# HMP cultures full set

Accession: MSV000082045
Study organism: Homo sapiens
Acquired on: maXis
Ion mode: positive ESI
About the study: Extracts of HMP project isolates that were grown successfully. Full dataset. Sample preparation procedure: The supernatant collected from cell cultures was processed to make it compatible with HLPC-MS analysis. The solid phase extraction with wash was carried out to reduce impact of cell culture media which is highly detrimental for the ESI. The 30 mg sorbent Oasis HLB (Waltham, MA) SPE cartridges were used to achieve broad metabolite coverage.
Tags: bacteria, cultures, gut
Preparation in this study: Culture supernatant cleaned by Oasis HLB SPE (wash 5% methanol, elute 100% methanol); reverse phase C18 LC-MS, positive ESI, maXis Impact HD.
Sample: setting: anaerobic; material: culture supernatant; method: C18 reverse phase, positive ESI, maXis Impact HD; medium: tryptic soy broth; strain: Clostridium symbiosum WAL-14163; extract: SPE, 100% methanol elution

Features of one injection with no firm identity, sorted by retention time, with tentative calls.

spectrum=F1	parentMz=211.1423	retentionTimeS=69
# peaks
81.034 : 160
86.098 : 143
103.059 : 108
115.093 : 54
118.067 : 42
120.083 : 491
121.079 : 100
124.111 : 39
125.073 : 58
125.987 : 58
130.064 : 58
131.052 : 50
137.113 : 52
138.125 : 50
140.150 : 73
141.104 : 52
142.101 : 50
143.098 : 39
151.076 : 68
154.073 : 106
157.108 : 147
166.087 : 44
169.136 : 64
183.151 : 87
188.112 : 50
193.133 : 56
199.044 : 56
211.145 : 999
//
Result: Formula: undetermined. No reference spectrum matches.

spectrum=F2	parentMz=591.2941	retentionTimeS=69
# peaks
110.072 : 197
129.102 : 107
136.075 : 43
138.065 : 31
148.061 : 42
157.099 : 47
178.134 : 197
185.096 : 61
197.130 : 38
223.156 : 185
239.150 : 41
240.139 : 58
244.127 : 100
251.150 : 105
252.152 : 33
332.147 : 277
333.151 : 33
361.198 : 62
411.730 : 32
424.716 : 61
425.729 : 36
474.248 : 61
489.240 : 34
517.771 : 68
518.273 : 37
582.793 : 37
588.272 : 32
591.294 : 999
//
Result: Formula: undetermined. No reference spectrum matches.

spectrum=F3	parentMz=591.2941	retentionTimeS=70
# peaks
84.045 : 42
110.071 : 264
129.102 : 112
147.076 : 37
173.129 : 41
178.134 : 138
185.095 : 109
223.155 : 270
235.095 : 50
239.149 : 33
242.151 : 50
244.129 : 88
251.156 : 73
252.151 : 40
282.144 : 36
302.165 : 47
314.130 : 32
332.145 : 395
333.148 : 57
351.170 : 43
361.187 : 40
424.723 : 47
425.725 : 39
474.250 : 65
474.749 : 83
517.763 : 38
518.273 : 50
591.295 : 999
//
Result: Low-mass fragments fit 110.071 C5H8N3+, 84.045 C4H6NO+. Formula: undetermined. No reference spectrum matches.

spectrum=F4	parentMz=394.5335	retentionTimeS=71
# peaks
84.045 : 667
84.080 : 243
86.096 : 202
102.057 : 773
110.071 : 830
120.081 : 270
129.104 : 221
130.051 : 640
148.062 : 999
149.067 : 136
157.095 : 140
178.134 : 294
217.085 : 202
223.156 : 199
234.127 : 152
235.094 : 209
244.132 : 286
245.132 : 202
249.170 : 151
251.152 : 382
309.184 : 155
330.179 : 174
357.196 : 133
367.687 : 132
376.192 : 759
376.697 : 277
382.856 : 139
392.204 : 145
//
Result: Low-mass fragments fit 130.051 C5H8NO3+, 120.081 C8H10N+, 110.071 C5H8N3+, 86.096 C5H12N+, 84.045 C4H6NO+. Formula: undetermined. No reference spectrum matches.

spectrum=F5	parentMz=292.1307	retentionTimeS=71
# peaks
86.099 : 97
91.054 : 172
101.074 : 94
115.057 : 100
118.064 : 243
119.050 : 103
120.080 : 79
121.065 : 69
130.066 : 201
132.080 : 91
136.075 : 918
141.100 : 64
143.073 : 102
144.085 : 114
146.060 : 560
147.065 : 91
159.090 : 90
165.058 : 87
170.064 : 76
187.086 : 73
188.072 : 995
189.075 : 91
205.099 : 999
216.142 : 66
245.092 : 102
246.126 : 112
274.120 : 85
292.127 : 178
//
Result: [M+H]+ of C14H17N3O4; probably NC(CO)C(=O)NC(Cc1c[nH]c2ccccc12)C(=O)O or a near isomer. (p = 0.72).
Structure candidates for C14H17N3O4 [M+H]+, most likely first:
NC(CO)C(=O)NC(Cc1c[nH]c2ccccc12)C(=O)O (72%)
NC(COC(=O)C(N)Cc1c[nH]c2ccccc12)C(=O)O (4%)
other (24%)
Peaks:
274.120 C14H16N3O3+
246.126 C13H16N3O2+
205.099 C11H13N2O2+
188.072 C11H10NO2+
146.060 C9H8NO+
143.073 C10H9N+•
136.075 C8H10NO+
130.066 C9H8N+
121.065 C8H9O+
120.080 C8H10N+
119.050 C8H7O+

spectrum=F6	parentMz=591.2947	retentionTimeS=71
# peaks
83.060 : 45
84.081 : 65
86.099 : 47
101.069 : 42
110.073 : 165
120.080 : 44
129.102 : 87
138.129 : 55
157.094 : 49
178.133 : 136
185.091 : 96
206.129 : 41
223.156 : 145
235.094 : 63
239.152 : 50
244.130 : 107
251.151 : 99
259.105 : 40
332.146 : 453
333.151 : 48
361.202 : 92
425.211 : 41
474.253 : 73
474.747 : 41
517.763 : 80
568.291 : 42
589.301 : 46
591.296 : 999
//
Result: Low-mass fragments fit 138.129 C9H16N+, 84.081 C5H10N+. Formula: undetermined. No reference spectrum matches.

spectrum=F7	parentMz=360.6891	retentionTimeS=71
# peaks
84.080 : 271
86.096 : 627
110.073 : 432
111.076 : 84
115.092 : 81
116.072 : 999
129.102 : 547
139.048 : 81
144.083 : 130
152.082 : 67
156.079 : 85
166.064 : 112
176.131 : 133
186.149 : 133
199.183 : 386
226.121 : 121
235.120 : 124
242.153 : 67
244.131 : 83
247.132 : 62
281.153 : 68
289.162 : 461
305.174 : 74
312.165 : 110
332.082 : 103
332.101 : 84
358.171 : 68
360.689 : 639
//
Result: Low-mass fragments fit 116.072 C5H10NO2+, 84.080 C5H10N+. Formula: undetermined. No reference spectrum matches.

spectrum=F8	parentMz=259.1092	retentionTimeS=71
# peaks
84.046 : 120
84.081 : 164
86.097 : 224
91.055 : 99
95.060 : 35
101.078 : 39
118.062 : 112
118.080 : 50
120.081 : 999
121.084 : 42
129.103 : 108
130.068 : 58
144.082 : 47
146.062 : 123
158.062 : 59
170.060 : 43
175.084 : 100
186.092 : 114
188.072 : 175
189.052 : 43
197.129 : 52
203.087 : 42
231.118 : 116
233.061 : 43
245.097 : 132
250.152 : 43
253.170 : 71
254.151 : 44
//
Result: Ion C14H15N2O3+, likely [M+H]+ of C14H14N2O3; structure open. This scan alone may not settle the call. (p = 0.77).
Peaks:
188.072 C11H10NO2+
186.092 C12H12NO+
144.082 C10H10N+
120.081 C8H10N+
91.055 C7H7+
84.081 C5H10N+

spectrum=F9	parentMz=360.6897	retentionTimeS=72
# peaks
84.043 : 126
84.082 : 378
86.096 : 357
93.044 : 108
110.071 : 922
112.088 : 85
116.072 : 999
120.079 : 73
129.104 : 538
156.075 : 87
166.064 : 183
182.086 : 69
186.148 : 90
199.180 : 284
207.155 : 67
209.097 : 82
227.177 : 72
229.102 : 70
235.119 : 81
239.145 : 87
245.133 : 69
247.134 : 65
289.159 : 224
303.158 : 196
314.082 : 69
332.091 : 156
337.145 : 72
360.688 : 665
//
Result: Low-mass fragments fit 129.104 C6H13N2O+, 116.072 C5H10NO2+, 110.071 C5H8N3+, 93.044 C5H5N2+, 86.096 C5H12N+, 84.082 C5H10N+. Formula: undetermined. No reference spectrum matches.

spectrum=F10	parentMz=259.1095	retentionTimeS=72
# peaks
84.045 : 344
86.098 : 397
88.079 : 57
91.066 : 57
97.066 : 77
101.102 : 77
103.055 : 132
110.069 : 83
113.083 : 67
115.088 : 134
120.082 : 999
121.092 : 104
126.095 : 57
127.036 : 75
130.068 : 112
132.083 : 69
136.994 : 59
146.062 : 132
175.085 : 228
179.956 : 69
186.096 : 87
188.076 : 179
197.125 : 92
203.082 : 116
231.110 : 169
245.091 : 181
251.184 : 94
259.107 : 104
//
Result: The ion is C14H15N2O3+. This scan alone may not settle the call.

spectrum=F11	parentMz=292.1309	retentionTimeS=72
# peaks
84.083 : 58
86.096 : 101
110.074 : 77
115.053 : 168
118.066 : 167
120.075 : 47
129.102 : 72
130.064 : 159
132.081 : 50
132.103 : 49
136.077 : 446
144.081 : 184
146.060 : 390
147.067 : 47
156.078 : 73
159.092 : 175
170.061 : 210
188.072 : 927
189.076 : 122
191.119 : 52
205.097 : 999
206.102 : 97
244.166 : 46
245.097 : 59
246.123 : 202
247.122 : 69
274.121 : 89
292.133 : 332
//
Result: [M+H]+ of C14H17N3O4; probably NC(CO)C(=O)NC(Cc1c[nH]c2ccccc12)C(=O)O or a near isomer. Likely class: Carboxylic acids and derivatives. (p = 0.73).
Structure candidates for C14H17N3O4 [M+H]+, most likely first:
NC(CO)C(=O)NC(Cc1c[nH]c2ccccc12)C(=O)O (73%)
NC(COC(=O)C(N)Cc1c[nH]c2ccccc12)C(=O)O (4%)
other (23%)
Peaks:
292.133 C14H18N3O4+ (precursor)
274.121 C14H16N3O3+
205.097 C11H13N2O2+
191.119 C11H15N2O+
188.072 C11H10NO2+
170.061 C11H8NO+
159.092 C10H11N2+
156.078 C6H10N3O2+
146.060 C9H8NO+
144.081 C10H10N+
136.077 C8H10NO+
132.103 C6H14NO2+
132.081 C9H10N+
129.102 C6H13N2O+
118.066 C8H8N+
86.096 C5H12N+

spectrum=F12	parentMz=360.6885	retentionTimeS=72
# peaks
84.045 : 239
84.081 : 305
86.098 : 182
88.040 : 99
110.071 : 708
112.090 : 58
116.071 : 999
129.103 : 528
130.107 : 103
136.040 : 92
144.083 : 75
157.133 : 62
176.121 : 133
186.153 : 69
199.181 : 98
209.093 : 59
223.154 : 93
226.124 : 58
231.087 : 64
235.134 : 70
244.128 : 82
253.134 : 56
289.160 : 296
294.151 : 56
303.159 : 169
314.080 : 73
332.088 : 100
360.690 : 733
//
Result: Low-mass fragments fit 116.071 C5H10NO2+, 110.071 C5H8N3+, 88.040 C3H6NO2+, 86.098 C5H12N+, 84.081 C5H10N+, 84.045 C4H6NO+. Formula: undetermined. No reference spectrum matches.

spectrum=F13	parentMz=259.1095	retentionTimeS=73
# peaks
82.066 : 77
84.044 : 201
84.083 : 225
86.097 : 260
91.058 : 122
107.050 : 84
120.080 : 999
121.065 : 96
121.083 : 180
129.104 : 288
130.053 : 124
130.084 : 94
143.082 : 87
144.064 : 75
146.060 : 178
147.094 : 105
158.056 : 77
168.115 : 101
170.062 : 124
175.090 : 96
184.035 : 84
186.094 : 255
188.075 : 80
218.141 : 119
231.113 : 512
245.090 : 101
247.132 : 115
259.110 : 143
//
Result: The ion is C14H15N2O3+. This scan alone may not settle the call.

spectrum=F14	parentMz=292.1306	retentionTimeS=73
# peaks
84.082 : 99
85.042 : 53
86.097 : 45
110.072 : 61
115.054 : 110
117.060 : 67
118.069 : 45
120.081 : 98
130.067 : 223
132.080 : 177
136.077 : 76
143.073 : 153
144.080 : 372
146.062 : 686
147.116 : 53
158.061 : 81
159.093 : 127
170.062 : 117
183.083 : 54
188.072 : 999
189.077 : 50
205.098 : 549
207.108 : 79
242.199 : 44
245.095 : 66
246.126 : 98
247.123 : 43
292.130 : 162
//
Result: [M+H]+ of C14H17N3O4; probably NC(CO)C(=O)NC(Cc1c[nH]c2ccccc12)C(=O)O or a near isomer. Likely class: Carboxylic acids and derivatives. (p = 0.72).
Structure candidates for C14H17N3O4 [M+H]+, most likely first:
NC(CO)C(=O)NC(Cc1c[nH]c2ccccc12)C(=O)O (72%)
NC(COC(=O)C(N)Cc1c[nH]c2ccccc12)C(=O)O (4%)
other (24%)
Peaks:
292.130 C14H18N3O4+ (precursor)
246.126 C13H16N3O2+
205.098 C11H13N2O2+
188.072 C11H10NO2+
170.062 C11H8NO+
159.093 C10H11N2+
158.061 C10H8NO+
146.062 C9H8NO+
143.073 C10H9N+•
136.077 C8H10NO+
130.067 C9H8N+
120.081 C8H10N+
115.054 C9H7+
110.072 C5H8N3+
86.097 C5H12N+
84.082 C5H10N+

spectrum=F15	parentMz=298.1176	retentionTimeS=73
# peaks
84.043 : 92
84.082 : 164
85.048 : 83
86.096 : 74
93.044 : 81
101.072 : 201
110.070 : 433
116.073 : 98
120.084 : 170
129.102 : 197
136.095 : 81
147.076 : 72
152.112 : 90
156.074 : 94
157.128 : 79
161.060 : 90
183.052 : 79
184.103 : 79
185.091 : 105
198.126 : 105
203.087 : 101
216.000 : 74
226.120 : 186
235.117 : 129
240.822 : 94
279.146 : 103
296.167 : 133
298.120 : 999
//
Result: The ion is C14H17N3NaO3+. This ion alone may not settle the call.

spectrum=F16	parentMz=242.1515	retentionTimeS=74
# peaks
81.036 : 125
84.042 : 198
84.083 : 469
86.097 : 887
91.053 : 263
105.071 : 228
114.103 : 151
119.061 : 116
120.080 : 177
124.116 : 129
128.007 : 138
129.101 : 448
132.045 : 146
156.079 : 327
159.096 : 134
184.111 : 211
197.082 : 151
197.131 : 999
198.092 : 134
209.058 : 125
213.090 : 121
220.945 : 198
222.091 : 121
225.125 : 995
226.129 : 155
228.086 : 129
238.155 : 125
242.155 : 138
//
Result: The ion is C11H20N3O3+. This scan alone may not settle the call.

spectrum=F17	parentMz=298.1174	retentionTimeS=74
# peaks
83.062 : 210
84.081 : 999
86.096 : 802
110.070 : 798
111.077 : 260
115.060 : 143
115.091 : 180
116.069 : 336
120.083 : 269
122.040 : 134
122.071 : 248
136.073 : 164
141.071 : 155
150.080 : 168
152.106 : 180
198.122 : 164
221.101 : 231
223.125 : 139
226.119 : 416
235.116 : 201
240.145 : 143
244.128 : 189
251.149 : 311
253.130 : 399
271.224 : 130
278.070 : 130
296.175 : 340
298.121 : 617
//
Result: Low-mass fragments fit 141.071 C11H9+, 84.081 C5H10N+. Formula: undetermined. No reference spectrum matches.

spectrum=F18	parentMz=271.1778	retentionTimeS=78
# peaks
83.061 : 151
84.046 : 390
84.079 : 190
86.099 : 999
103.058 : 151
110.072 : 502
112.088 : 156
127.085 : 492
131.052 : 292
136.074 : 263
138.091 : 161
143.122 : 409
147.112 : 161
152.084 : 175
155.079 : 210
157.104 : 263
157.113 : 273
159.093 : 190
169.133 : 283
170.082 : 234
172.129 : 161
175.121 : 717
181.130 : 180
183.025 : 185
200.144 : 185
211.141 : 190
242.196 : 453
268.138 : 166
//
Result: Low-mass fragments fit 84.046 C4H6NO+, 83.061 C4H7N2+. Formula: undetermined. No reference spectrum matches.

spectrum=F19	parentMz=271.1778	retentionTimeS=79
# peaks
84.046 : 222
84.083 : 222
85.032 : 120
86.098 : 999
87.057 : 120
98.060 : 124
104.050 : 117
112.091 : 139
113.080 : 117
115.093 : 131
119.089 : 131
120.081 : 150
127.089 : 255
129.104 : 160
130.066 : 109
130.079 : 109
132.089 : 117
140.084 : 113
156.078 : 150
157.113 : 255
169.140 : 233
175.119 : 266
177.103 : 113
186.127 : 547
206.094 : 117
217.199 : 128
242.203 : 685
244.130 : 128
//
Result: Low-mass fragments fit 129.104 C6H13N2O+, 120.081 C8H10N+, 104.050 C7H6N+, 86.098 C5H12N+. Formula: undetermined. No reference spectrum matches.
